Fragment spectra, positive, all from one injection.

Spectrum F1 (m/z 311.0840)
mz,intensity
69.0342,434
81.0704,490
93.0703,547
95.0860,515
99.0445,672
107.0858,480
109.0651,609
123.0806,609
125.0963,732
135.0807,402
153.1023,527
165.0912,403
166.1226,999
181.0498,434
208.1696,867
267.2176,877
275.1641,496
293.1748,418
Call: Low-mass fragments fit 107.0858 C8H11+, 95.0860 C7H11+, 93.0703 C7H9+, 81.0704 C6H9+, 69.0342 C4H5O+. Eluted at 3.1 min.

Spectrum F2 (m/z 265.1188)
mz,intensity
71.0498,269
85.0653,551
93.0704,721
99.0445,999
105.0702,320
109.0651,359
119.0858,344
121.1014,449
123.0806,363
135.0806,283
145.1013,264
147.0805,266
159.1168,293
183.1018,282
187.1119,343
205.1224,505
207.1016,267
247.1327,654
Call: [M+H]+ of C13H16N2O4, probably Phenylacetylglutamine, NC(=O)CCC(NC(=O)Cc1ccccc1)C(=O)O. Class: Carboxylic acids and derivatives. This scan alone may not settle the call. Eluted at 3.1 min.
Chance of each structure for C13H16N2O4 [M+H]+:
  Phenylacetylglutamine, NC(=O)CCC(NC(=O)Cc1ccccc1)C(=O)O: 0.75
  not listed: 0.25
Peak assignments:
  m/z 207.1016 C12H15O3+
  m/z 183.1018 C10H15O3+
  m/z 159.1168 C12H15+
  m/z 147.0805 C10H11O+
  m/z 145.1013 C11H13+
  m/z 135.0806 C9H11O+
  m/z 123.0806 C8H11O+
  m/z 119.0858 C9H11+
  m/z 109.0651 C7H9O+
  m/z 105.0702 C8H9+
  m/z 99.0445 C5H7O2+
  m/z 93.0704 C7H9+ from *Cc1ccccc1
  m/z 85.0653 C5H9O+
  m/z 71.0498 C4H7O+

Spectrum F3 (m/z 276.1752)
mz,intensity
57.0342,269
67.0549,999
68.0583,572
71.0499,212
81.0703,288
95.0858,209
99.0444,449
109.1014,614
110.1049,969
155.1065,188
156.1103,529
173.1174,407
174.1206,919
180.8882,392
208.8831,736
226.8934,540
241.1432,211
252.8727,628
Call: Low-mass fragments fit 109.1014 C8H13+, 95.0858 C7H11+, 81.0703 C6H9+, 71.0499 C4H7O+, 67.0549 C5H7+, 57.0342 C3H5O+. Eluted at 3.1 min.

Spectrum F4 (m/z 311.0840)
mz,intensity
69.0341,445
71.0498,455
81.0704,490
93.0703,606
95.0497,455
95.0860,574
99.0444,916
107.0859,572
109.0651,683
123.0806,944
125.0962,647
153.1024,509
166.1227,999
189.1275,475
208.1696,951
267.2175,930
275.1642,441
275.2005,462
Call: Low-mass fragments fit 107.0859 C8H11+, 95.0860 C7H11+, 93.0703 C7H9+, 81.0704 C6H9+, 71.0498 C4H7O+, 69.0341 C4H5O+. Eluted at 3.1 min.

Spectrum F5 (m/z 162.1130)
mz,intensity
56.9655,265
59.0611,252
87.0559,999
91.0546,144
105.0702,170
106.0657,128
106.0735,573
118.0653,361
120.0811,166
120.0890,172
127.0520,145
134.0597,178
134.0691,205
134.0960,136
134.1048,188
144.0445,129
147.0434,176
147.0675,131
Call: Ion formula probably C7H16NO3+. Some main peaks are unassigned, so the spectrum may be mixed. Eluted at 3.1 min.

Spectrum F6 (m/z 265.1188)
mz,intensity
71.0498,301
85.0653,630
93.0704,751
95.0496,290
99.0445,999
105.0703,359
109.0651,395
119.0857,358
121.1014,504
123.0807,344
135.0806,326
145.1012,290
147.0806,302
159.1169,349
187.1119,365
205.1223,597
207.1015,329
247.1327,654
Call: [M+H]+ of C13H16N2O4, probably Phenylacetylglutamine, NC(=O)CCC(NC(=O)Cc1ccccc1)C(=O)O. Class: Carboxylic acids and derivatives. This scan alone may not settle the call. Eluted at 3.1 min.
Chance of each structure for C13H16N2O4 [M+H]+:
  Phenylacetylglutamine, NC(=O)CCC(NC(=O)Cc1ccccc1)C(=O)O: 0.75
  not listed: 0.25
Peak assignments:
  m/z 207.1015 C12H15O3+
  m/z 159.1169 C12H15+
  m/z 147.0806 C10H11O+
  m/z 145.1012 C11H13+
  m/z 135.0806 C9H11O+
  m/z 123.0807 C8H11O+
  m/z 119.0857 C9H11+
  m/z 109.0651 C7H9O+
  m/z 105.0703 C8H9+
  m/z 99.0445 C5H7O2+
  m/z 95.0496 C6H7O+
  m/z 93.0704 C7H9+ from *Cc1ccccc1
  m/z 85.0653 C5H9O+
  m/z 71.0498 C4H7O+

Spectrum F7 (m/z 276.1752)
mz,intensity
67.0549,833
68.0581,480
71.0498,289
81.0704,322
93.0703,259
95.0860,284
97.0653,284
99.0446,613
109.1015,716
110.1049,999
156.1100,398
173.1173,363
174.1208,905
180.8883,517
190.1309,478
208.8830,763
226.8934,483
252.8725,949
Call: Low-mass fragments fit 109.1015 C8H13+, 99.0446 C5H7O2+, 95.0860 C7H11+, 93.0703 C7H9+, 81.0704 C6H9+, 71.0498 C4H7O+, 67.0549 C5H7+. Eluted at 3.1 min.

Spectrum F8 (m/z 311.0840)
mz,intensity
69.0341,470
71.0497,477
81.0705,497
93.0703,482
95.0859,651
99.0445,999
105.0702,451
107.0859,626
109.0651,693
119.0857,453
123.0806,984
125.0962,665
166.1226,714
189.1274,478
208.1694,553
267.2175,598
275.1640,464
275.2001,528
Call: Low-mass fragments fit 119.0857 C9H11+, 107.0859 C8H11+, 105.0702 C8H9+, 95.0859 C7H11+, 93.0703 C7H9+, 81.0705 C6H9+, 71.0497 C4H7O+, 69.0341 C4H5O+. Eluted at 3.1 min.

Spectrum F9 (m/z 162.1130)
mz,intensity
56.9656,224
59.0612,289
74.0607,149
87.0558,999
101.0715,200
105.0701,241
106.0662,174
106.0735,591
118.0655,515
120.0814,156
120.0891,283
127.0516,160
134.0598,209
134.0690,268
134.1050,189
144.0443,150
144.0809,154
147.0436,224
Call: Ion formula probably C7H16NO3+. Some main peaks are unassigned, so the spectrum may be mixed. Eluted at 3.1 min.

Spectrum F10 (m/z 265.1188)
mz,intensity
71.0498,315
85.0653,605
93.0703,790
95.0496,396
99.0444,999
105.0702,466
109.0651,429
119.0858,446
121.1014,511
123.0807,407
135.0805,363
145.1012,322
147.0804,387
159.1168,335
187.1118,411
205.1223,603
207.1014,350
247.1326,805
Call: [M+H]+ of C13H16N2O4, probably Phenylacetylglutamine, NC(=O)CCC(NC(=O)Cc1ccccc1)C(=O)O. Class: Carboxylic acids and derivatives. This scan alone may not settle the call. Eluted at 3.1 min.
Chance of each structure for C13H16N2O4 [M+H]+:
  Phenylacetylglutamine, NC(=O)CCC(NC(=O)Cc1ccccc1)C(=O)O: 0.75
  not listed: 0.25
Peak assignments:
  m/z 207.1014 C12H15O3+
  m/z 159.1168 C12H15+
  m/z 147.0804 C10H11O+
  m/z 145.1012 C11H13+
  m/z 135.0805 C9H11O+
  m/z 123.0807 C8H11O+
  m/z 119.0858 C9H11+
  m/z 109.0651 C7H9O+
  m/z 105.0702 C8H9+
  m/z 99.0444 C5H7O2+
  m/z 95.0496 C6H7O+
  m/z 93.0703 C7H9+ from *Cc1ccccc1
  m/z 85.0653 C5H9O+
  m/z 71.0498 C4H7O+

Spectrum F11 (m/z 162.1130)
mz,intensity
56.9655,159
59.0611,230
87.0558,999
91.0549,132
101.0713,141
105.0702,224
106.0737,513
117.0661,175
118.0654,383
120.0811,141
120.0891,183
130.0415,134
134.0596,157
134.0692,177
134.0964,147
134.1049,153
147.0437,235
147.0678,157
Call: Ion formula probably C7H16NO3+. Some main peaks are unassigned, so the spectrum may be mixed. Eluted at 3.1 min.

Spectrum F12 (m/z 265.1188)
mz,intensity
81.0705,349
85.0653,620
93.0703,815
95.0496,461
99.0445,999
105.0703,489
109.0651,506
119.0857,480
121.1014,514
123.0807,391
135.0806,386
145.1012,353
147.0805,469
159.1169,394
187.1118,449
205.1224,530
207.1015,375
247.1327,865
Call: [M+H]+ of C13H16N2O4, probably Phenylacetylglutamine, NC(=O)CCC(NC(=O)Cc1ccccc1)C(=O)O. This scan alone may not settle the call. Eluted at 3.1 min.
Chance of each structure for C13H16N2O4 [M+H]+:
  Phenylacetylglutamine, NC(=O)CCC(NC(=O)Cc1ccccc1)C(=O)O: 0.75
  not listed: 0.25
Peak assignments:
  m/z 207.1015 C12H15O3+
  m/z 159.1169 C12H15+
  m/z 147.0805 C10H11O+
  m/z 145.1012 C11H13+
  m/z 135.0806 C9H11O+
  m/z 123.0807 C8H11O+
  m/z 119.0857 C9H11+
  m/z 109.0651 C7H9O+
  m/z 105.0703 C8H9+
  m/z 99.0445 C5H7O2+
  m/z 95.0496 C6H7O+
  m/z 93.0703 C7H9+ from *Cc1ccccc1
  m/z 85.0653 C5H9O+
  m/z 81.0705 C6H9+

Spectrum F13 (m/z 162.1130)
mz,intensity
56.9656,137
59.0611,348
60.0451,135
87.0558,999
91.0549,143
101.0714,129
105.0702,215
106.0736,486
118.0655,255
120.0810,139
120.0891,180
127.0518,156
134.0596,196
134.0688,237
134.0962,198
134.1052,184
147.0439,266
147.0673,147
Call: Ion formula probably C7H16NO3+. Some main peaks are unassigned, so the spectrum may be mixed. Eluted at 3.1 min.

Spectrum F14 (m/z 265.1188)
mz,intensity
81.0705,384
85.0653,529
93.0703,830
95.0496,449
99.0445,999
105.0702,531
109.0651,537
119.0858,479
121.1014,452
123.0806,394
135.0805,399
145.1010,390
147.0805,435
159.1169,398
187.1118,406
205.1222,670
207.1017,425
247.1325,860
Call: [M+H]+ of C13H16N2O4, probably Phenylacetylglutamine, NC(=O)CCC(NC(=O)Cc1ccccc1)C(=O)O. Class: Carboxylic acids and derivatives. This scan alone may not settle the call. Eluted at 3.1 min.
Chance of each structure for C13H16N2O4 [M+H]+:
  Phenylacetylglutamine, NC(=O)CCC(NC(=O)Cc1ccccc1)C(=O)O: 0.75
  not listed: 0.25
Peak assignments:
  m/z 207.1017 C12H15O3+
  m/z 159.1169 C12H15+
  m/z 147.0805 C10H11O+
  m/z 145.1010 C11H13+
  m/z 135.0805 C9H11O+
  m/z 123.0806 C8H11O+
  m/z 119.0858 C9H11+
  m/z 109.0651 C7H9O+
  m/z 105.0702 C8H9+
  m/z 99.0445 C5H7O2+
  m/z 95.0496 C6H7O+
  m/z 93.0703 C7H9+ from *Cc1ccccc1
  m/z 85.0653 C5H9O+
  m/z 81.0705 C6H9+

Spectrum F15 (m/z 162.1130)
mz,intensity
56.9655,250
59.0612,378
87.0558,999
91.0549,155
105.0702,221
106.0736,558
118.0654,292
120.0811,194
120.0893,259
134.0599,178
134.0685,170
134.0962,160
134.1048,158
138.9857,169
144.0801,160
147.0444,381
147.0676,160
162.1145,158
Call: Ion formula probably C7H16NO3+. Eluted at 3.1 min.

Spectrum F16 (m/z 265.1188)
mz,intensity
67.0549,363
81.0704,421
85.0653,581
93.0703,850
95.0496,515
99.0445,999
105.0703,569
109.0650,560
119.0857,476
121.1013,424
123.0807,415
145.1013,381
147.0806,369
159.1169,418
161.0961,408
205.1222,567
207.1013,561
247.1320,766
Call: [M+H]+ of C13H16N2O4, probably Phenylacetylglutamine, NC(=O)CCC(NC(=O)Cc1ccccc1)C(=O)O. Class: Carboxylic acids and derivatives. This scan alone may not settle the call. Eluted at 3.1 min.
Chance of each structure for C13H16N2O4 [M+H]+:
  Phenylacetylglutamine, NC(=O)CCC(NC(=O)Cc1ccccc1)C(=O)O: 0.75
  (2-phenylacetyl) (2S)-2,5-diamino-5-oxopentanoate, NC(=O)CCC(N)C(=O)OC(=O)Cc1ccccc1: 0.03
  not listed: 0.22
Peak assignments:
  m/z 207.1013 C12H15O3+
  m/z 161.0961 C11H13O+
  m/z 159.1169 C12H15+
  m/z 147.0806 C10H11O+
  m/z 145.1013 C11H13+
  m/z 123.0807 C8H11O+
  m/z 119.0857 C9H11+
  m/z 109.0650 C7H9O+
  m/z 105.0703 C8H9+
  m/z 99.0445 C5H7O2+
  m/z 95.0496 C6H7O+
  m/z 93.0703 C7H9+ from *Cc1ccccc1
  m/z 85.0653 C5H9O+
  m/z 81.0704 C6H9+
  m/z 67.0549 C5H7+

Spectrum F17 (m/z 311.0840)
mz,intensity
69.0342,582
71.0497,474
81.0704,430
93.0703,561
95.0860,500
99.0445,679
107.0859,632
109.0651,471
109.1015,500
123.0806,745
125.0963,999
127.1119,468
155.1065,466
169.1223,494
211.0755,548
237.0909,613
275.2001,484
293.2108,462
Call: Candidate ion formulas, none certain: C19H16ClO2+ (score 0.39, explains 86%); C18H16O3P+ (score 0.38, explains 86%). Low-mass fragments fit 109.1015 C8H13+, 107.0859 C8H11+, 95.0860 C7H11+, 93.0703 C7H9+, 81.0704 C6H9+, 71.0497 C4H7O+, 69.0342 C4H5O+. Eluted at 3.1 min.

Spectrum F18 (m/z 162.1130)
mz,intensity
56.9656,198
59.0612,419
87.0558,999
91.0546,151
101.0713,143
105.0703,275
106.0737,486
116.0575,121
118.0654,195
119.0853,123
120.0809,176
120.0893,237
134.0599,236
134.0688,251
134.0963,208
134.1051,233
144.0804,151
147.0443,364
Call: Ion formula probably C7H16NO3+. Some main peaks are unassigned, so the spectrum may be mixed. Eluted at 3.1 min.

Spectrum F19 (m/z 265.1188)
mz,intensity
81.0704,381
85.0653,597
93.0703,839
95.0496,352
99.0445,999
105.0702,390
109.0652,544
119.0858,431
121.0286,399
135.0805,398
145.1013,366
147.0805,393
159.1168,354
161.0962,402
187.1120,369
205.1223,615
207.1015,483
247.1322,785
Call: [M+H]+ of C13H16N2O4, probably Phenylacetylglutamine, NC(=O)CCC(NC(=O)Cc1ccccc1)C(=O)O. Class: Carboxylic acids and derivatives. This scan alone may not settle the call. Eluted at 3.1 min.
Chance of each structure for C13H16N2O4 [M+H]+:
  Phenylacetylglutamine, NC(=O)CCC(NC(=O)Cc1ccccc1)C(=O)O: 0.75
  (2-phenylacetyl) (2S)-2,5-diamino-5-oxopentanoate, NC(=O)CCC(N)C(=O)OC(=O)Cc1ccccc1: 0.03
  not listed: 0.22
Peak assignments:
  m/z 207.1015 C12H15O3+
  m/z 161.0962 C11H13O+
  m/z 159.1168 C12H15+
  m/z 147.0805 C10H11O+
  m/z 145.1013 C11H13+
  m/z 135.0805 C9H11O+
  m/z 121.0286 C7H5O2+
  m/z 119.0858 C9H11+
  m/z 109.0652 C7H9O+
  m/z 105.0702 C8H9+
  m/z 99.0445 C5H7O2+
  m/z 95.0496 C6H7O+
  m/z 93.0703 C7H9+ from *Cc1ccccc1
  m/z 85.0653 C5H9O+
  m/z 81.0704 C6H9+

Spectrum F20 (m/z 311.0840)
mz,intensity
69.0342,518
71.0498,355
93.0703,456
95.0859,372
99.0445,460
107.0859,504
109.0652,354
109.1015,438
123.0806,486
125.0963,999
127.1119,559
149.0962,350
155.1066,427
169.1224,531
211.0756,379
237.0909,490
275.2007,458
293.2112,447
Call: Low-mass fragments fit 109.1015 C8H13+, 107.0859 C8H11+, 95.0859 C7H11+, 93.0703 C7H9+, 71.0498 C4H7O+, 69.0342 C4H5O+. Eluted at 3.1 min.

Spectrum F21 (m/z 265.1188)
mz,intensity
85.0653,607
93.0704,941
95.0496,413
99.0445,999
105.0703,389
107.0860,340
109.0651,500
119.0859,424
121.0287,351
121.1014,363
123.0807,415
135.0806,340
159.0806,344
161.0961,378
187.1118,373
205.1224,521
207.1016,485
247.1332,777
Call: [M+H]+ of C13H16N2O4, probably Phenylacetylglutamine, NC(=O)CCC(NC(=O)Cc1ccccc1)C(=O)O. Class: Carboxylic acids and derivatives. This scan alone may not settle the call. Eluted at 3.1 min.
Chance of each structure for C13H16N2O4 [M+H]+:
  Phenylacetylglutamine, NC(=O)CCC(NC(=O)Cc1ccccc1)C(=O)O: 0.73
  not listed: 0.27
Peak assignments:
  m/z 207.1016 C12H15O3+
  m/z 161.0961 C11H13O+
  m/z 159.0806 C11H11O+
  m/z 135.0806 C9H11O+
  m/z 123.0807 C8H11O+
  m/z 121.0287 C7H5O2+
  m/z 119.0859 C9H11+
  m/z 109.0651 C7H9O+
  m/z 107.0860 C8H11+
  m/z 105.0703 C8H9+
  m/z 99.0445 C5H7O2+
  m/z 95.0496 C6H7O+
  m/z 93.0704 C7H9+ from *Cc1ccccc1
  m/z 85.0653 C5H9O+

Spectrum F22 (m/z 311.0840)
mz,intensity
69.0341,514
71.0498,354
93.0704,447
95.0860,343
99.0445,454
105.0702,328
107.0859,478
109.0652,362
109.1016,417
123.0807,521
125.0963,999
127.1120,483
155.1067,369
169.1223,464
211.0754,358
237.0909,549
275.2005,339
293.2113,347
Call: Candidate ion formulas, none certain: C18H16O3P+ (score 0.48, explains 82%); C19H16ClO2+ (score 0.15, explains 82%). Low-mass fragments fit 109.1016 C8H13+, 107.0859 C8H11+, 105.0702 C8H9+, 95.0860 C7H11+, 93.0704 C7H9+, 71.0498 C4H7O+, 69.0341 C4H5O+. Eluted at 3.1 min.

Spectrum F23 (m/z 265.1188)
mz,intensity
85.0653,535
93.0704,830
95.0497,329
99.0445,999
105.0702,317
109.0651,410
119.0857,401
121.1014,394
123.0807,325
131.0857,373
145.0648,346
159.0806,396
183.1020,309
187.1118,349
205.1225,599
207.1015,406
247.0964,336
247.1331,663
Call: C13H16N2O4, seen as [M+H]+; assigned to Phenylacetylglutamine, NC(=O)CCC(NC(=O)Cc1ccccc1)C(=O)O. Class: Carboxylic acids and derivatives. This scan alone may not settle the call. Eluted at 3.2 min.
Chance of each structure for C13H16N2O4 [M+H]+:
  Phenylacetylglutamine, NC(=O)CCC(NC(=O)Cc1ccccc1)C(=O)O: 0.93
  not listed: 0.07
Peak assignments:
  m/z 207.1015 C12H15O3+
  m/z 183.1020 C10H15O3+
  m/z 159.0806 C11H11O+
  m/z 145.0648 C10H9O+
  m/z 131.0857 C10H11+
  m/z 123.0807 C8H11O+
  m/z 119.0857 C9H11+
  m/z 109.0651 C7H9O+
  m/z 105.0702 C8H9+
  m/z 99.0445 C5H7O2+
  m/z 95.0497 C6H7O+
  m/z 93.0704 C7H9+ from *Cc1ccccc1
  m/z 85.0653 C5H9O+

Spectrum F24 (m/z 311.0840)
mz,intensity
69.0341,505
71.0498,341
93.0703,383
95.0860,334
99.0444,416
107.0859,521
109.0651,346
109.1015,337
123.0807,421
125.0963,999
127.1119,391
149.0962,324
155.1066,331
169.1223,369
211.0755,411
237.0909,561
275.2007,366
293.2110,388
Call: Candidate ion formulas, none certain: C18H16O3P+ (score 0.45, explains 81%); C19H16ClO2+ (score 0.14, explains 81%). Low-mass fragments fit 109.1015 C8H13+, 107.0859 C8H11+, 95.0860 C7H11+, 93.0703 C7H9+, 71.0498 C4H7O+, 69.0341 C4H5O+. Eluted at 3.2 min.

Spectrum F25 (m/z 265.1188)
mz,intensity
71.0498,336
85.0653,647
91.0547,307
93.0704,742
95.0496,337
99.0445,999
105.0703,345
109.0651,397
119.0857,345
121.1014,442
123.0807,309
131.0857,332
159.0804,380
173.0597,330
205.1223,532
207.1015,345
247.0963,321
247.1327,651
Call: [M+H]+ of C13H16N2O4, probably Phenylacetylglutamine, NC(=O)CCC(NC(=O)Cc1ccccc1)C(=O)O. Class: Carboxylic acids and derivatives. This scan alone may not settle the call. Eluted at 3.2 min.
Chance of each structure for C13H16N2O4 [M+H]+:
  Phenylacetylglutamine, NC(=O)CCC(NC(=O)Cc1ccccc1)C(=O)O: 0.75
  not listed: 0.25
Peak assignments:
  m/z 207.1015 C12H15O3+
  m/z 173.0597 C11H9O2+
  m/z 159.0804 C11H11O+
  m/z 131.0857 C10H11+
  m/z 123.0807 C8H11O+
  m/z 119.0857 C9H11+
  m/z 109.0651 C7H9O+
  m/z 105.0703 C8H9+
  m/z 99.0445 C5H7O2+
  m/z 95.0496 C6H7O+
  m/z 93.0704 C7H9+ from *Cc1ccccc1
  m/z 91.0547 C7H7+ benzyl/tropylium
  m/z 85.0653 C5H9O+
  m/z 71.0498 C4H7O+

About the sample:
Source given for the study: chemicals
Mass spectrometer: Q Exactive Plus
Preparation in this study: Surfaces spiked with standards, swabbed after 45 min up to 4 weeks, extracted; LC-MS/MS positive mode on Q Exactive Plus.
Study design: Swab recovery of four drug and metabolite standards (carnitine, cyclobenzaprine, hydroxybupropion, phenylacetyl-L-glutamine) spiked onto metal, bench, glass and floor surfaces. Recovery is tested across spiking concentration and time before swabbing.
Sample: dose: 10 uM; setting: Glass surface; material: carnitine; time: 10080 min
Study: Swabbing Project Massive Documents data
MassIVE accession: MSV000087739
